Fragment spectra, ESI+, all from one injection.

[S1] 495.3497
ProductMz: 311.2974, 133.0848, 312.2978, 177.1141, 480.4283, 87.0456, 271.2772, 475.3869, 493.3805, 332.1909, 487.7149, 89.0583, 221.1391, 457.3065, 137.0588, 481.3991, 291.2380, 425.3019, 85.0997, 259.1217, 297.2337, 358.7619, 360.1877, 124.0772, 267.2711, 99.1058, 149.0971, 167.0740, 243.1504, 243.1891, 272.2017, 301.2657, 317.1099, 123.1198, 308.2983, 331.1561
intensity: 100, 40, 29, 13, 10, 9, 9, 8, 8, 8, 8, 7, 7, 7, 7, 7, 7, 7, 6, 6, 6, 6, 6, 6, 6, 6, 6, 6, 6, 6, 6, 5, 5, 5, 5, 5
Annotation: Best ion formula, uncertain: C32H47O4+. This scan alone may not settle the call. Elutes at 7.9 min.

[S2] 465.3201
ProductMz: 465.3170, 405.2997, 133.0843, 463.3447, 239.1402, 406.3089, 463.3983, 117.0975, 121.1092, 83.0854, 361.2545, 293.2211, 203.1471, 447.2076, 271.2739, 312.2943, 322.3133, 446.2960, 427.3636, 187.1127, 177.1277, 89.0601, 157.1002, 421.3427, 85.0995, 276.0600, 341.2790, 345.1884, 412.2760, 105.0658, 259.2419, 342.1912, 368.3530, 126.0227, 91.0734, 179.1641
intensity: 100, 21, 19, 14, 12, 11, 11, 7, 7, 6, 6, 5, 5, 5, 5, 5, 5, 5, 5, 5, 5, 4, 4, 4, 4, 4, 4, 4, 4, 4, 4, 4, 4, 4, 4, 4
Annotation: Losses from the precursor: C2H4O2 to 405.2997. Fragments with one fitting formula: 105.0658 C3H9N2O2+, 89.0601 C4H9O2+, 83.0854 C6H11+. Commonly read as 89.0601 (polyethylene glycol unit), though other structures fit. Elutes at 7.9 min.

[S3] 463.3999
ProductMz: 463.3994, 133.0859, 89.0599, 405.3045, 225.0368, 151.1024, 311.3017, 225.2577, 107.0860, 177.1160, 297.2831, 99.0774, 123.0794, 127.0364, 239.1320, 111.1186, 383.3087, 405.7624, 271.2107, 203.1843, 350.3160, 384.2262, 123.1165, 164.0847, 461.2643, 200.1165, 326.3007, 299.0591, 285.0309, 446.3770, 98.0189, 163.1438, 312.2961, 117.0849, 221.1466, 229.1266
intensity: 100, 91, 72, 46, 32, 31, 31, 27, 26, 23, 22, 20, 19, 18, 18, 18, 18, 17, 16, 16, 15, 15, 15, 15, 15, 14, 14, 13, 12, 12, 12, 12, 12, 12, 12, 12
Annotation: Best ion formula, uncertain: C26H55O6+. Much of the strong signal is not assigned to this ion. Elutes at 7.9 min.

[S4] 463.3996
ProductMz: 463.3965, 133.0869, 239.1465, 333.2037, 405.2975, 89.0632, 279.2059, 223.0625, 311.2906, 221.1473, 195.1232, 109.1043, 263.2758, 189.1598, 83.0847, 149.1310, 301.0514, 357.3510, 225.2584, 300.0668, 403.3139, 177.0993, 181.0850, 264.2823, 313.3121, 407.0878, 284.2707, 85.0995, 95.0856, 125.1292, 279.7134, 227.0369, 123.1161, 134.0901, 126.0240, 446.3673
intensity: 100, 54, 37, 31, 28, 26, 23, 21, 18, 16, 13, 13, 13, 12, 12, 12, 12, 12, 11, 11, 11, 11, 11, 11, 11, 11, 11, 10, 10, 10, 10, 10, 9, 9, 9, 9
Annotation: Ion formula C26H55O6+; adduct and structure open. This scan alone may not settle the call. Much of the strong signal is not assigned to this ion. Elutes at 7.9 min.

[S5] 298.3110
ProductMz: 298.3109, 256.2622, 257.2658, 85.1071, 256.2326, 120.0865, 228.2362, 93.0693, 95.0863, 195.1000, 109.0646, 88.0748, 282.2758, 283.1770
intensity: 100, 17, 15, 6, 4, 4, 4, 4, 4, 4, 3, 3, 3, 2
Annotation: Tentatively amylamine-C14:0, CCCCCCCCCCCCCC(=O)NCCCCC or a related isomer (C19H39NO, [M+H]+). Elutes at 7.9 min.

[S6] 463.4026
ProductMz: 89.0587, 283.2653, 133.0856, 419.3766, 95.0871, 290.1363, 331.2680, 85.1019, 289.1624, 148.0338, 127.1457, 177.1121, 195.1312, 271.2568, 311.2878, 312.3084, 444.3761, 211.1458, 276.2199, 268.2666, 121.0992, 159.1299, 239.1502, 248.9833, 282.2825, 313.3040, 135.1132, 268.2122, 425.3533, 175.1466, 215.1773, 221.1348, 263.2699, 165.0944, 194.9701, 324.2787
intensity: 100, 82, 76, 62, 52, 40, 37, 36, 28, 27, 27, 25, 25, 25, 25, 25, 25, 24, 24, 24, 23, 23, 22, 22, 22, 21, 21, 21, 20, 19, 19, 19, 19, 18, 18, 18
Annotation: Fragments with one fitting formula: 89.0587 C4H9O2+, 85.1019 C6H13+. Commonly read as 89.0587 (polyethylene glycol unit), though other structures fit. Elutes at 8.0 min.

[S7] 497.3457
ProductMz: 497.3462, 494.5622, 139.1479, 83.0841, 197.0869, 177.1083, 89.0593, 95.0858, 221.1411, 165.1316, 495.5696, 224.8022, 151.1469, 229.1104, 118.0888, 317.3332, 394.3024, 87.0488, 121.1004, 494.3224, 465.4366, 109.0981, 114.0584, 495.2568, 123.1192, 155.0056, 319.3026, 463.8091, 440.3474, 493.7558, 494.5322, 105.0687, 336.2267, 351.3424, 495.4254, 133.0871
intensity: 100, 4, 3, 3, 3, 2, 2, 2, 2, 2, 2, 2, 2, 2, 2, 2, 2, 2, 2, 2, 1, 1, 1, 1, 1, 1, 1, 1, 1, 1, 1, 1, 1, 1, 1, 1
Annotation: Best ion formula, uncertain: C28H49O7+. This scan alone may not settle the call. Elutes at 8.0 min.

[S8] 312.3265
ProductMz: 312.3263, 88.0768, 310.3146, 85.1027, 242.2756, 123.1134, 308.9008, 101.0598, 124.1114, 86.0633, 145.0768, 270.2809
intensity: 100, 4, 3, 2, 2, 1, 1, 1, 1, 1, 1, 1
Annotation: Ion formula C20H42NO+; adduct and structure open. This scan alone may not settle the call. Elutes at 8.0 min.

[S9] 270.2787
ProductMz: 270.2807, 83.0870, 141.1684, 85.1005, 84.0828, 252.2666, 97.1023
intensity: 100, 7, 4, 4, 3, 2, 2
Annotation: Best ion formula, uncertain: C17H36NO+. This scan alone may not settle the call. Elutes at 8.0 min.

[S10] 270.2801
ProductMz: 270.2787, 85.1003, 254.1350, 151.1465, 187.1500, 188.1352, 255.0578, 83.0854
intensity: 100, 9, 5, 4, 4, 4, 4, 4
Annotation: Best ion formula, uncertain: C17H36NO+. Elutes at 8.1 min.

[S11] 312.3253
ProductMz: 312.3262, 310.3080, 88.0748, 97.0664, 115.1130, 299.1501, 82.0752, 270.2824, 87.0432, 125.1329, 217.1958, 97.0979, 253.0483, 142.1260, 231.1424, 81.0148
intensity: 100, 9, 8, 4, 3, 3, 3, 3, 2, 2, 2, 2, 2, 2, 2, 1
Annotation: Ion formula C20H42NO+; adduct and structure open. This scan alone may not settle the call. Elutes at 8.1 min.

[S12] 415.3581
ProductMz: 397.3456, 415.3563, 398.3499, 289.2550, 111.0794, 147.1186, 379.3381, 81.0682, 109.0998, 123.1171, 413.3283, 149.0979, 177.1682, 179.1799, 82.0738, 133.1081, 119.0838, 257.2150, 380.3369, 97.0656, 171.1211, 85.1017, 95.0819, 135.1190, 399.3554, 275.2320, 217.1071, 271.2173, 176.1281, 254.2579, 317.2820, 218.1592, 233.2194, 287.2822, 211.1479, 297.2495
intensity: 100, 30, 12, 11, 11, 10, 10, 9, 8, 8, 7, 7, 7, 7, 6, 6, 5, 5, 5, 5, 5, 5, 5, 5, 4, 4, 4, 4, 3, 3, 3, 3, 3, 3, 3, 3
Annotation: Ion C28H47O2+, likely [M+H]+ of C28H46O2; structure open. Elutes at 8.1 min.
Candidates for C28H46O2 [M+H]+, with the chance of each: C=C(CCC(C)C1CCC2C3=C(CCC21C)C1(C)CCC(O)CC1C(O)C3)C(C)C 15%; zymosterol intermediate 1a, CC(C)=CCCC(C)C1CCC2C3=C(CCC21C)C1(C)CCC(O)C(CO)C1CC3 10%; C=C(CCC(C)C1CCC2C3C(=O)CC4CC(O)CCC4(C)C3CCC12C)C(C)C (in silico) 3%; not listed 72%
Fragment ions: m/z 415.3563 precursor; m/z 397.3456 C28H45O+ loss of H2O; m/z 379.3381 C28H43+ loss of 2 H2O; m/z 179.1799 C13H23+; m/z 123.1171 C9H15+; m/z 111.0794 C7H11O+; m/z 97.0656 C6H9O+; m/z 85.1017 C6H13+

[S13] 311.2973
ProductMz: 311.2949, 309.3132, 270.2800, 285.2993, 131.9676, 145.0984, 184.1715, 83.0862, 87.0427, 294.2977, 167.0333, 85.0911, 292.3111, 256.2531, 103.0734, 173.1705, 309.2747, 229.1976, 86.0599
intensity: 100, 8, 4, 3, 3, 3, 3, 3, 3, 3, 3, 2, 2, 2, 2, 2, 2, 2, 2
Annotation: Fragments with one fitting formula: 86.0599 C4H8NO+, 83.0862 C6H11+. Elutes at 8.1 min.

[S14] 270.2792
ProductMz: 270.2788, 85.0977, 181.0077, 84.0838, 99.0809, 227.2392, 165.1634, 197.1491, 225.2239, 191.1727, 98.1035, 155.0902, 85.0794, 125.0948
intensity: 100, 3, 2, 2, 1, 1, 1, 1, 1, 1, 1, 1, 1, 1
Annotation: Best ion formula, uncertain: C17H36NO+. Elutes at 8.1 min.

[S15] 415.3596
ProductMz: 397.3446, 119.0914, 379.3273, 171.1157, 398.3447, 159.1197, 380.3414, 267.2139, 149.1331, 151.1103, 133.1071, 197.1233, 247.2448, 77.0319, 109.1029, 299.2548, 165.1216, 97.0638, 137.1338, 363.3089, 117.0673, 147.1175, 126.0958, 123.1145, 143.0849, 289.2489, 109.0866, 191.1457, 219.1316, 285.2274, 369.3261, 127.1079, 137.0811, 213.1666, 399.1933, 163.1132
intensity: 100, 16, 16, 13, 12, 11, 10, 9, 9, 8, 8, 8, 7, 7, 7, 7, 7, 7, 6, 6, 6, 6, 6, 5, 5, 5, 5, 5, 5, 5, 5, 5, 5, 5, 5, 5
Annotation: Best ion formula, uncertain: C28H47O2+. This scan alone may not settle the call. Elutes at 8.1 min.
Candidates for C28H46O2 [M+H]+, with the chance of each: CC(C)CCCC(C)C1CCC2(C=O)C3=CCC4CC(O)CCC4(C)C3CCC12C 11%; C=C(CCC(C)C1CCC2C3=C(CCC21C)C1(C)CCC(O)CC1C(O)C3)C(C)C 6%; zymosterol intermediate 1a, CC(C)=CCCC(C)C1CCC2C3=C(CCC21C)C1(C)CCC(O)C(CO)C1CC3 6%; 24-methylene-cholest-5-en-3beta,23R-diol, C=C(C(C)C)C(O)CC(C)C1CCC2C3CC=C4CC(O)CCC4(C)C3CCC12C 5%; not listed 72%
Fragment ions: m/z 397.3446 C28H45O+ loss of H2O; m/z 380.3414 C28H44+•; m/z 171.1157 C13H15+; m/z 149.1331 C11H17+; m/z 147.1175 C11H15+; m/z 143.0849 C11H11+; m/z 97.0638 C6H9O+

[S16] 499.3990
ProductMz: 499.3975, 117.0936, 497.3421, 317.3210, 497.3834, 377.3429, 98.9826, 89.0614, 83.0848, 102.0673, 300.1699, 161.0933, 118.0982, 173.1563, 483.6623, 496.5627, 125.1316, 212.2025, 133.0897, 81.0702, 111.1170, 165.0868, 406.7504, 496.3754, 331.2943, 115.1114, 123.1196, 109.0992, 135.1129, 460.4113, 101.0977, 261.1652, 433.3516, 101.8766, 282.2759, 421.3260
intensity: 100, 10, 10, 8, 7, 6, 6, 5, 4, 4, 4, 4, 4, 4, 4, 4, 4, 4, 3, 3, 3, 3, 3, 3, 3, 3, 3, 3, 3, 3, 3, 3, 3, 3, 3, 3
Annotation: Fragments with one fitting formula: 125.1316 C9H17+, 111.1170 C8H15+, 83.0848 C6H11+, 81.0702 C6H9+. Elutes at 8.1 min.

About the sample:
Organism or sample type: Homo sapiens
Acquired on: maXis impact HD
Material: stool (fecal swab)
Method: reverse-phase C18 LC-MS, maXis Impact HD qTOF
Extract: 90% ethanol-water
Study: American Gut Phase 1 - Metabolomics
